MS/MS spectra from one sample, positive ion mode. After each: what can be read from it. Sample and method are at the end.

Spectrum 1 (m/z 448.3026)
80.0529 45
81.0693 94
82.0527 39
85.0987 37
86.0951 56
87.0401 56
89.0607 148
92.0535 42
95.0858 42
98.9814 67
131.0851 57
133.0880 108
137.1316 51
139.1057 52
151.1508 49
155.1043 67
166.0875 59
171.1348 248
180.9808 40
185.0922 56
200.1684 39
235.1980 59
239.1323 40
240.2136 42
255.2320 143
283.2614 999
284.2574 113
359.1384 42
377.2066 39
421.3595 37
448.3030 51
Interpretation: Tentative composition C26H42NO5+. This scan alone may not settle the call. RT 7.4 min.
Peaks:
448.3030 precursor
284.2574 C17H34NO2+
283.2614 C18H35O2+
255.2320 C16H31O2+
137.1316 C10H17+
131.0851 C10H11+
95.0858 C7H11+
81.0693 C6H9+

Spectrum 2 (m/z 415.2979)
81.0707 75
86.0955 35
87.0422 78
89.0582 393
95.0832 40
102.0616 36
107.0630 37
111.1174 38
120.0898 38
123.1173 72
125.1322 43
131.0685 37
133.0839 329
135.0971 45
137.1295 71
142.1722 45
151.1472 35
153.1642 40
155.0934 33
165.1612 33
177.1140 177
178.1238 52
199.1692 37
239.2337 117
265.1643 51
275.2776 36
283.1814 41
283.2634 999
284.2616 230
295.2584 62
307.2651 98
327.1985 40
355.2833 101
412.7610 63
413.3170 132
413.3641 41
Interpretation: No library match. Formula: undetermined. By mass alone: 123.1173 C9H15+, 81.0707 C6H9+. RT 7.4 min.

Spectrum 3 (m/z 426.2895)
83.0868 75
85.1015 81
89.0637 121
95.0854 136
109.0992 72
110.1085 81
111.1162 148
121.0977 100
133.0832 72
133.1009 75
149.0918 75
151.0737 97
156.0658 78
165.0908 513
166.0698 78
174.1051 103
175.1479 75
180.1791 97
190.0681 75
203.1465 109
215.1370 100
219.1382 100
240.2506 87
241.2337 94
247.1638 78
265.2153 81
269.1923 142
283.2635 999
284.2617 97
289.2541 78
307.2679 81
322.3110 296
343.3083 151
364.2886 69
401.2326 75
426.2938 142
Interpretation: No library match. Formula: undetermined. By mass alone: 156.0658 C7H10NO3+, 133.1009 C10H13+, 111.1162 C8H15+, 95.0854 C7H11+, 85.1015 C6H13+. RT 7.4 min.

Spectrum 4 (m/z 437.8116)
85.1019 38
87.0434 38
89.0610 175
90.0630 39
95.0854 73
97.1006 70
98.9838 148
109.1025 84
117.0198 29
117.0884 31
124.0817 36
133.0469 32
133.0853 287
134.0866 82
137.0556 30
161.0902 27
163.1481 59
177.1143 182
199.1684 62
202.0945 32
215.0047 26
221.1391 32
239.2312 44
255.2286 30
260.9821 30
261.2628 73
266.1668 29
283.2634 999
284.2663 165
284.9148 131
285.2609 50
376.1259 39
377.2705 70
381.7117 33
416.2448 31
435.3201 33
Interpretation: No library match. Formula: undetermined. By mass alone: 163.1481 C12H19+, 97.1006 C7H13+, 95.0854 C7H11+. RT 7.4 min.

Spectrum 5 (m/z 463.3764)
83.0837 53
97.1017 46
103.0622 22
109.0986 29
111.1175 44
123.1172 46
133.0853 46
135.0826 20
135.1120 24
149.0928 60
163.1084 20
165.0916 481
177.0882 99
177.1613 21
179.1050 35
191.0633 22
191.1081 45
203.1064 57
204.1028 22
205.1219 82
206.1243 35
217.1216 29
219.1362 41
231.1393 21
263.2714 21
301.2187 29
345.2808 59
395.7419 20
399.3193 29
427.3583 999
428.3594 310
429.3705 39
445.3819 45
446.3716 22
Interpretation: Tentatively Cc1c(C)c2c(c(C)c1O)CCC(C)(CCCC(C)CCCC(C)(O)CCCC(C)(C)O)O2 or a related isomer (C29H50O4, [M+H]+). RT 7.5 min.
Structure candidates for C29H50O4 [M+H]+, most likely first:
Cc1c(C)c2c(c(C)c1O)CCC(C)(CCCC(C)CCCC(C)(O)CCCC(C)(C)O)O2: 0.37
CC1=C(C)C(=O)C(CCC(C)(O)CCCC(C)CCCC(C)CCCC(C)(C)O)=C(C)C1=O: 0.10
Cc1c(C)c2c(c(C)c1O)CCC(C)(CCCC(C)CC(O)CC(C)CCCC(C)(C)O)O2: 0.09
Cc1c(C)c2c(c(C)c1O)CC(O)C(C)(CCCC(C)CCCC(C)CCCC(C)CO)O2 (in silico): 0.04
not listed: 0.40
Peaks:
427.3583 C29H47O2+ (loss of 2 H2O)
219.1362 C14H19O2+
205.1219 C13H17O2+
203.1064 C13H15O2+
165.0916 C10H13O2+
123.1172 C9H15+
111.1175 C8H15+
97.1017 C7H13+

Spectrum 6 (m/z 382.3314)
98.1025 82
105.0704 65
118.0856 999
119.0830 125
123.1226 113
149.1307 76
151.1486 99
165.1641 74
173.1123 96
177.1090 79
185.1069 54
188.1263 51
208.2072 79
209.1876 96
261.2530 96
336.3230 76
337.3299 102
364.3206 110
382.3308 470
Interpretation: C23H44NO3+; most likely C23H43NO3 as [M+H]+. No structure assigned. Class: Carboxylic acids and derivatives. This scan alone may not settle the call. RT 7.5 min.
Peaks:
382.3308 precursor
364.3206 C23H42NO2+ (loss of H2O)
165.1641 C12H21+
151.1486 C11H19+
118.0856 C5H12NO2+
105.0704 C8H9+

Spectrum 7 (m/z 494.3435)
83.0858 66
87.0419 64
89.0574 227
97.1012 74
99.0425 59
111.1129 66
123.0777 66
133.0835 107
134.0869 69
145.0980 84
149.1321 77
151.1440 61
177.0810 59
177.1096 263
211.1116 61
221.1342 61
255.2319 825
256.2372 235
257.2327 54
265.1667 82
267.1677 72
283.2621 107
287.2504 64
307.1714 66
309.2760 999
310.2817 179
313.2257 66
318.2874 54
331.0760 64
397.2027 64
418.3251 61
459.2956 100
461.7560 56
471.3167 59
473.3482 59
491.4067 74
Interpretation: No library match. Formula: undetermined. By mass alone: 149.1321 C11H17+, 97.1012 C7H13+, 83.0858 C6H11+. RT 7.5 min.

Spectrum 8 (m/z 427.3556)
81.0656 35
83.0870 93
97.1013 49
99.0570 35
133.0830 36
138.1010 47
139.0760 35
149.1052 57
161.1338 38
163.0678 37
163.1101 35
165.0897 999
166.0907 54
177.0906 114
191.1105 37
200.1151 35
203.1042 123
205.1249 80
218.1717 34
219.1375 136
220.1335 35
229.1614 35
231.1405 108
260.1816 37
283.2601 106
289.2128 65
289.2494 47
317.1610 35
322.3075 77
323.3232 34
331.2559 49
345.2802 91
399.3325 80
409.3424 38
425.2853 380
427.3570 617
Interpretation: C29H47O2+; most likely C29H46O2 as [M+H]+. No structure assigned. This scan alone may not settle the call. RT 7.5 min.
Structure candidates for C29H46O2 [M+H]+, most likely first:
CC(C)=CCCC(C)=CCCC(C)CCCC1(C)CCc2c(C)c(O)c(C)c(C)c2O1: 0.23
C=CC(C(C)CCC=C(C)CCCC(C)C)C1(C)CCc2c(C)c(O)c(C)c(C)c2O1: 0.10
Cc1c(C)c2c(c(C)c1O)CCC(C)(CCCC(C)CC=CC(C)C=CCC(C)C)O2: 0.07
not listed: 0.60
Peaks:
427.3570 precursor
345.2802 C23H37O2+ (loss of C6H10)
219.1375 C14H19O2+
177.0906 C11H13O2+
165.0897 C10H13O2+
97.1013 C7H13+

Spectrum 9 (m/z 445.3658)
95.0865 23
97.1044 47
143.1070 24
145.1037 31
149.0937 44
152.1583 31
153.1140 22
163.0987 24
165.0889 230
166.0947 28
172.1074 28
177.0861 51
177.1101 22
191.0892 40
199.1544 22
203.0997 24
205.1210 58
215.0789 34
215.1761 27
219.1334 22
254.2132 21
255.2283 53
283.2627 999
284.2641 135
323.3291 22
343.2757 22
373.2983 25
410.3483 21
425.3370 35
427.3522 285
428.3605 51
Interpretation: Composition C29H49O3+; not identified further. This scan alone may not settle the call. RT 7.5 min.
Peaks:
283.2627 C18H35O2+
205.1210 C13H17O2+

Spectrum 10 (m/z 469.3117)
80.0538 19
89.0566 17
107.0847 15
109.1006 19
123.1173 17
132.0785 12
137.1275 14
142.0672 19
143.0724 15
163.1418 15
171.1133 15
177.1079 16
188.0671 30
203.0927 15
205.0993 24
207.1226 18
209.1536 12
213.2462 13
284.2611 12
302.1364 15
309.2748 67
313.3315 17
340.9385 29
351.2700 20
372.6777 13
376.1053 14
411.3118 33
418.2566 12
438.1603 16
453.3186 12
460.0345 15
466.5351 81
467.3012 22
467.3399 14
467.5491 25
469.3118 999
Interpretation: Tentative composition C24H46NaO7+. Another ion of the same compound would help confirm this. RT 7.5 min.

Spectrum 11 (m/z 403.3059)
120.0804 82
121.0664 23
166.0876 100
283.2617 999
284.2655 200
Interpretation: [M+H]+ of C22H42O6; probably 2-[2-(2-hexadecanoyloxyethoxy)ethoxy]acetic acid, CCCCCCCCCCCCCCCC(=O)OCCOCCOCC(=O)O or a near isomer. RT 7.5 min.
Structure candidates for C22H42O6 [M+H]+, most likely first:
2-[2-(2-hexadecanoyloxyethoxy)ethoxy]acetic acid, CCCCCCCCCCCCCCCC(=O)OCCOCCOCC(=O)O: 0.72
not listed: 0.28
Peaks:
283.2617 C18H35O2+

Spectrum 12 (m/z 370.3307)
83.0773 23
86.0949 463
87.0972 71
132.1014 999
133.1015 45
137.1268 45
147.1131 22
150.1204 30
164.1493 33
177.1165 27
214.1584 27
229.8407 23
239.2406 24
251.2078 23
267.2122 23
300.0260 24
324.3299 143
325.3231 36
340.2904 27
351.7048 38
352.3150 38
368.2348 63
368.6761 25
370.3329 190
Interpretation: Composition C22H44NO3+; not identified further. This scan alone may not settle the call. RT 7.5 min.
Peaks:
370.3329 precursor
133.1015 C10H13+
132.1014 C6H14NO2+

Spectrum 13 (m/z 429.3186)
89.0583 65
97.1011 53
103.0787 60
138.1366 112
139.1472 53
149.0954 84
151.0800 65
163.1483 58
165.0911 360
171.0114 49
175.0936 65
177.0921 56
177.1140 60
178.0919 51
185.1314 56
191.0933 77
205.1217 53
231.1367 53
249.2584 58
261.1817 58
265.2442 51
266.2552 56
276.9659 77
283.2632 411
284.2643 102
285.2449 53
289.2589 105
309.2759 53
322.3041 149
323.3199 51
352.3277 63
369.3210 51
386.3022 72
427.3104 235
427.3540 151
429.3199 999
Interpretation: Tentative composition C24H45O6+. This scan alone may not settle the call. RT 7.6 min.

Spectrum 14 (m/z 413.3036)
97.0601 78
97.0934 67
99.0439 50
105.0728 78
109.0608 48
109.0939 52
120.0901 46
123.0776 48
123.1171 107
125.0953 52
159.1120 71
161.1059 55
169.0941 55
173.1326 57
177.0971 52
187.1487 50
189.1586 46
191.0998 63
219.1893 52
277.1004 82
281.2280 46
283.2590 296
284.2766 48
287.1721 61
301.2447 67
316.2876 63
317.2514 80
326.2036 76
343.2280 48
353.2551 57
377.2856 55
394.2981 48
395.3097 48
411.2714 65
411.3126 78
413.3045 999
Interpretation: Tentative composition C27H41O3+. This scan alone may not settle the call. RT 7.6 min.

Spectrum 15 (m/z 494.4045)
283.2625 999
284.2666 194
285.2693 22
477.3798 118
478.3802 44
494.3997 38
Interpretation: Composition C26H56NO7+; not identified further. Much of the strong signal is not assigned to this ion. RT 7.6 min.

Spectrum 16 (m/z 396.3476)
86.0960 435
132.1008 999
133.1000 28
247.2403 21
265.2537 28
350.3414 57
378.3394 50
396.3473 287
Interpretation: C24H46NO3+; most likely C24H45NO3 as [M+H]+. No structure assigned. Class: Carboxylic acids and derivatives. RT 7.7 min.
Peaks:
396.3473 precursor
350.3414 C23H44NO+ (loss of CH2O2)
132.1008 C6H14NO2+
86.0960 C5H12N+

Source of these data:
Species: Homo sapiens
MS platform: maXis
Study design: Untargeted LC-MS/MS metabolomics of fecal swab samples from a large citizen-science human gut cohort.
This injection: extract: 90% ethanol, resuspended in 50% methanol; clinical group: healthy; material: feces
Title: AmericanGut3K dataset
MassIVE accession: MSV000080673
